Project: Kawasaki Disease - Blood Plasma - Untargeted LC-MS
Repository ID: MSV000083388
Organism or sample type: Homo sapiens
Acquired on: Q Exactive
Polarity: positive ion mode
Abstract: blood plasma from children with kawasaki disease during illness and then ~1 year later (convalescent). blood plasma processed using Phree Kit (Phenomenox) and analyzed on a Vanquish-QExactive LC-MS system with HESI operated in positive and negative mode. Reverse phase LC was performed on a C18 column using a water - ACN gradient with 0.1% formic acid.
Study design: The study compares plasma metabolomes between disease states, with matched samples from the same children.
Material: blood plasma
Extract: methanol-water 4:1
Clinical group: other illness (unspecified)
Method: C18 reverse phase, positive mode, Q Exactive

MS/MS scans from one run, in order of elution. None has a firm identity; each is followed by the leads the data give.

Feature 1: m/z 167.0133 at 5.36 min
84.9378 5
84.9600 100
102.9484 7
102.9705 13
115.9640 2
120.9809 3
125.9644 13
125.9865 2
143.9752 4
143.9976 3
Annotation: Reads as inorganic or metal-containing ion. (p = 0.80)

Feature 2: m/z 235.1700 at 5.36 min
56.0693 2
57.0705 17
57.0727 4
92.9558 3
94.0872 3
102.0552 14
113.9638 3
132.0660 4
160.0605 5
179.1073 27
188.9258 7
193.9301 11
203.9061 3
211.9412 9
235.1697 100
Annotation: [M+H]+ of C15H22O2; a weak lead is 3,5-Ditert-butyl-4-hydroxybenzaldehyde, CC(C)(C)c1cc(C=O)cc(C(C)(C)C)c1O or something close to it.

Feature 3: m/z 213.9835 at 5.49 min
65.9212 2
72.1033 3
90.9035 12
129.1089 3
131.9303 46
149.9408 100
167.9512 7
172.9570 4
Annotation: Reads as inorganic or metal-containing ion. (p = 0.80)
